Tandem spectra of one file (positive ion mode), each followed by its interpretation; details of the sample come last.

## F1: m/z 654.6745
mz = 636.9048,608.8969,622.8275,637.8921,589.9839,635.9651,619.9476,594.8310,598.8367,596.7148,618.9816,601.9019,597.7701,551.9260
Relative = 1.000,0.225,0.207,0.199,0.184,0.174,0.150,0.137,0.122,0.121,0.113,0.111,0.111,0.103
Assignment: Likely inorganic or metal-containing ion. Retention time: 67.6 min.

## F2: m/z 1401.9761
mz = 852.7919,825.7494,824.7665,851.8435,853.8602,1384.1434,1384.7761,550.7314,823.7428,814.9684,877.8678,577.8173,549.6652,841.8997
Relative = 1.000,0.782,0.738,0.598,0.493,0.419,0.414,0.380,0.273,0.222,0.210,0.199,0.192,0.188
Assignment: Tentative composition C77H143O17P2+. Another ion of the same compound would help confirm this. Some main peaks are unassigned, so the spectrum may be mixed. Retention time: 67.3 min.

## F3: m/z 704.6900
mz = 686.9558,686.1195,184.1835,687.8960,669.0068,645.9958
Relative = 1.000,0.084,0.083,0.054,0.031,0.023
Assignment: Tentative composition C46H90NO3+. Another ion of the same compound would help confirm this. Retention time: 67.3 min.

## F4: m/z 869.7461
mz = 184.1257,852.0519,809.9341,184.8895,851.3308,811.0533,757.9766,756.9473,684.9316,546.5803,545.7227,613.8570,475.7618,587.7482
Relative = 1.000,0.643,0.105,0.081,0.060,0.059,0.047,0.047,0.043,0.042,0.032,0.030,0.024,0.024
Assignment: Likely the lipid SM 46:2;O2 (C51H101N2O6P, [M+H]+). This scan alone may not settle the call. Retention time: 67.0 min.

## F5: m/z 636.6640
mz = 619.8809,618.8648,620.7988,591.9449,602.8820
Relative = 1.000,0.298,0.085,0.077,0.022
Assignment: Composition C42H86NO2+; not identified further. This scan alone may not settle the call. Some main peaks are unassigned, so the spectrum may be mixed. Retention time: 67.3 min.

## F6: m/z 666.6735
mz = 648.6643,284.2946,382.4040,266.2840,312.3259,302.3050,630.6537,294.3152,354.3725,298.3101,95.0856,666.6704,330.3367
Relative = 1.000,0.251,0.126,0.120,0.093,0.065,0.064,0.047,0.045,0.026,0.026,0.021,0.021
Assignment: Fragments: 648.6643 C43H86NO2+, 382.4040 C25H52NO+, 312.3259 C20H42NO+, 302.3050 C18H40NO2+, 284.2946 C18H38NO+, 266.2840 C18H36N+. Tentatively the lipid Cer 43:0;O2 (C43H87NO3, [M+H]+). Retention time: 67.2 min.

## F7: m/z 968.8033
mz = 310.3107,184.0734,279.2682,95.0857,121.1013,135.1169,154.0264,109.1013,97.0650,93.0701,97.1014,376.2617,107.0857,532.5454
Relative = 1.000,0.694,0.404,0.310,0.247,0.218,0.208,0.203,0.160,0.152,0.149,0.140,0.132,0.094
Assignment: Main product ions: 310.3107 C20H40NO+, 184.0734 C5H15NO4P+. C57H111NO8P+; most likely C57H110NO8P as [M+H]+. No structure assigned. Retention time: 67.4 min.
Chance of each structure for C57H110NO8P [M+H]+: CCCCCCCCC=CCCCCCCCC(=O)OC(COC=CCCCCCCCCCCCCCC)COP(=O)(O)OCCNC(=O)CCCCCCCCCCCCCCCCC (10%); other (90%)

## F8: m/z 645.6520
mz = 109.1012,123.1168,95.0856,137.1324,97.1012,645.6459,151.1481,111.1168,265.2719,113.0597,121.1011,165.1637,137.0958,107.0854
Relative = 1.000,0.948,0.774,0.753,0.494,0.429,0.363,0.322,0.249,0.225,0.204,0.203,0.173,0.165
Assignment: Main product ions: 123.1168 C9H15+, 109.1012 C8H13+, 95.0856 C7H11+. Tentative composition C44H85O2+. Retention time: 67.6 min.

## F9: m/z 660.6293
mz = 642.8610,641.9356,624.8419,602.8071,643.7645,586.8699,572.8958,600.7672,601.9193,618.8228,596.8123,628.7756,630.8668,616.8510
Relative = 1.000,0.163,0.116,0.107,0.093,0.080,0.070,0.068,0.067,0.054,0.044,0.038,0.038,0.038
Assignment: Likely inorganic or metal-containing ion. Retention time: 67.1 min.

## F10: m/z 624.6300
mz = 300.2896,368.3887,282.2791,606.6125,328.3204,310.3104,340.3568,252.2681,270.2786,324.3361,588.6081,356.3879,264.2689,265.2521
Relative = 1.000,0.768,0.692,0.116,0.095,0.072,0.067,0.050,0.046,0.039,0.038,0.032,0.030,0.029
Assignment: Assigned ions: 368.3887 C24H50NO+, 300.2896 C18H38NO2+, 282.2791 C18H36NO+. Likely the lipid Cer 40:0;O2 (C40H81NO3, [M+H]+). Retention time: 67.1 min.

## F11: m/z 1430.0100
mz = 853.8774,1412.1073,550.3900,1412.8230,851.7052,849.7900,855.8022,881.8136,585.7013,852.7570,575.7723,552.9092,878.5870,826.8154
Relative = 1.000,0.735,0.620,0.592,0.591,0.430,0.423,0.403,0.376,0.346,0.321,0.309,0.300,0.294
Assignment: Tentative composition C79H147O17P2+. Another ion of the same compound would help confirm this. Some main peaks are unassigned, so the spectrum may be mixed. Retention time: 67.2 min.

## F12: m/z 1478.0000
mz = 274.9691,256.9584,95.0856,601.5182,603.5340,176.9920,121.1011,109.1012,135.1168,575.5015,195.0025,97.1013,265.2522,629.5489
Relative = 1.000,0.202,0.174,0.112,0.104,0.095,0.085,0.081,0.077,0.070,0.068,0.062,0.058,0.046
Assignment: Tentatively the lipid CL 72:5 (C81H148O17P2, [M+Na]+). Retention time: 67.1 min.

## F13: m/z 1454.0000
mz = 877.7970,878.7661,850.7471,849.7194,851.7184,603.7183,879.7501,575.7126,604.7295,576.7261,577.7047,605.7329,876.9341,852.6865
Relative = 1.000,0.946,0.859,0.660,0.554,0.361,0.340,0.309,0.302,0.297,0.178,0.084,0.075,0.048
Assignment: Tentative composition C79H146NaO17P2+. The selected precursor is its M+2 isotope peak. Retention time: 67.5 min.

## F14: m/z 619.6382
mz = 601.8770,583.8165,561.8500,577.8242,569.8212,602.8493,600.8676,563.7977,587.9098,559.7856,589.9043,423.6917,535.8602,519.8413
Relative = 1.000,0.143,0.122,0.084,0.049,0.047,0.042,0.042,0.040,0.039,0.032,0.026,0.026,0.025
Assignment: Likely inorganic or metal-containing ion. Retention time: 67.4 min.

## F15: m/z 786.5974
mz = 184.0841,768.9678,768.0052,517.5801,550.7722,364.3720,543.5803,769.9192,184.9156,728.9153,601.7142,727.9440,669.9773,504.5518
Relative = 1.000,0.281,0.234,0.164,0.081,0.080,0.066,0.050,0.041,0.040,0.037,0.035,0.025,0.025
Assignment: Tentative composition C44H85NO8P+. This scan alone may not settle the call. Retention time: 67.5 min.

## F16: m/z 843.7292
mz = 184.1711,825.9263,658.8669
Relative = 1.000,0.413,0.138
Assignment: Composition C49H100N2O6P+; not identified further. This scan alone may not settle the call. Retention time: 67.2 min.

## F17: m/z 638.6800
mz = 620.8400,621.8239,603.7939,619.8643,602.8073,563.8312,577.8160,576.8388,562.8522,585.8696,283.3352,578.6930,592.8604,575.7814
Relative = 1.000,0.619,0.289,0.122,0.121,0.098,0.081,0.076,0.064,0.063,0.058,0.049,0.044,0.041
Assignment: Tentative composition C42H88NO2+. Retention time: 67.2 min.

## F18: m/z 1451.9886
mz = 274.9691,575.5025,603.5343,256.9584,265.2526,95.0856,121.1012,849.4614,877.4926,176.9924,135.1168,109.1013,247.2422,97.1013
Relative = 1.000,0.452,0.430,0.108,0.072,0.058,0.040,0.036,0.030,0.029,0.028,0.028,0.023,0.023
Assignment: C79H146NaO17P2+; most likely C79H146O17P2 as [M+Na]+. No structure assigned. Retention time: 67.3 min.

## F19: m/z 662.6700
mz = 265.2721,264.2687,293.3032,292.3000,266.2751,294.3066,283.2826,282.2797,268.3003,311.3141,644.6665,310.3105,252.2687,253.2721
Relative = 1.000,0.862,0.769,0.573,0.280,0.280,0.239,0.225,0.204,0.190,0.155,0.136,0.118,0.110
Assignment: Tentative composition C44H86NO2+. The selected precursor is its M+2 isotope peak. Retention time: 67.4 min.

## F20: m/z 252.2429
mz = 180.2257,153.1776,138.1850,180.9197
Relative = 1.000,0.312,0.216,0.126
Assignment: Composition C15H30N3+; not identified further. This scan alone may not settle the call. Some main peaks are unassigned, so the spectrum may be mixed. Retention time: 67.6 min.

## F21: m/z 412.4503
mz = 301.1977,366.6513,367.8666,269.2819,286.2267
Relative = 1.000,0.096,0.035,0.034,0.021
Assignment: Composition C27H58NO+; not identified further. This scan alone may not settle the call. Retention time: 67.1 min.

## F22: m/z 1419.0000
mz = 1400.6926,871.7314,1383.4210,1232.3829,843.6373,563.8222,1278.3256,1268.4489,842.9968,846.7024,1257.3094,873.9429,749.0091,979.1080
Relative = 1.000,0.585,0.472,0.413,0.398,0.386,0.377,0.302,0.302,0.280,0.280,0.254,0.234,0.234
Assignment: Tentative composition C77H146NO17P2+. This scan alone may not settle the call. Some main peaks are unassigned, so the spectrum may be mixed. Retention time: 67.3 min.

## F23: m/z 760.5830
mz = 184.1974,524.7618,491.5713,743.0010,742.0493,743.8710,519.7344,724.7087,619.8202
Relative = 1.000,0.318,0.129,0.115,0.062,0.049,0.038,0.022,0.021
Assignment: Tentative composition C42H83NO8P+. Some main peaks are unassigned, so the spectrum may be mixed. Retention time: 67.1 min.

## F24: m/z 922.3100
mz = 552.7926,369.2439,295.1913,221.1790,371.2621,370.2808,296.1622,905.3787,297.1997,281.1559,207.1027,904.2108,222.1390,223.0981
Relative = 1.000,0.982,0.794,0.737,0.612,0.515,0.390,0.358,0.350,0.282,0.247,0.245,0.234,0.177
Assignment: Likely siloxane background ion. This scan alone may not settle the call. Retention time: 67.7 min.

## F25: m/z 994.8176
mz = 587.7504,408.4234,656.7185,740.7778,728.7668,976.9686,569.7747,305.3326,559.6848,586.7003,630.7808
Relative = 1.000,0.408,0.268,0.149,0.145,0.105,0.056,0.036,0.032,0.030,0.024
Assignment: Tentative composition C59H113NO8P+. This scan alone may not settle the call. Retention time: 67.6 min.

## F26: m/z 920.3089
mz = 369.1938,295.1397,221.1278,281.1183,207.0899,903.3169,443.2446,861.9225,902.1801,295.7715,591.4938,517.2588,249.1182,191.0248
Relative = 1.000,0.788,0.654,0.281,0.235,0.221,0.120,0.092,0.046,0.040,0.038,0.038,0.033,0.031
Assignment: Likely siloxane background ion. This scan alone may not settle the call. Retention time: 67.7 min.

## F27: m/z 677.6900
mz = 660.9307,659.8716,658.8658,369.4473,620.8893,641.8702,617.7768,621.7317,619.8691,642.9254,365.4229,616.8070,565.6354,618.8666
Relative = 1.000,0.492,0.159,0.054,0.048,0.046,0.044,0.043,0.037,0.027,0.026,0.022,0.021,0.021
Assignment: Likely inorganic or metal-containing ion. Retention time: 67.2 min.

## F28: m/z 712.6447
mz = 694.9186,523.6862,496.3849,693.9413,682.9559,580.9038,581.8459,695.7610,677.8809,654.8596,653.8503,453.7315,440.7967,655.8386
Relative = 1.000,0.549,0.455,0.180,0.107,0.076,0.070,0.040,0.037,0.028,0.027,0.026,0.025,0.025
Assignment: Composition C43H86NO6+; not identified further. This scan alone may not settle the call. Some main peaks are unassigned, so the spectrum may be mixed. Retention time: 67.6 min.

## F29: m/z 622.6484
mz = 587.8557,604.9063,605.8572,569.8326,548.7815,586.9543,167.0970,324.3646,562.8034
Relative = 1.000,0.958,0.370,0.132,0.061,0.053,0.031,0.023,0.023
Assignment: Composition C41H84NO2+; not identified further. This scan alone may not settle the call. Retention time: 67.0 min.

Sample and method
Organism: Homo sapiens
MS platform: LTQ Orbitrap Velos
Material: primary human airway epithelial cells
Method: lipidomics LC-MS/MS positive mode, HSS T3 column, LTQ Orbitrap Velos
Time: 0 h
Treatment: mock infection
Title: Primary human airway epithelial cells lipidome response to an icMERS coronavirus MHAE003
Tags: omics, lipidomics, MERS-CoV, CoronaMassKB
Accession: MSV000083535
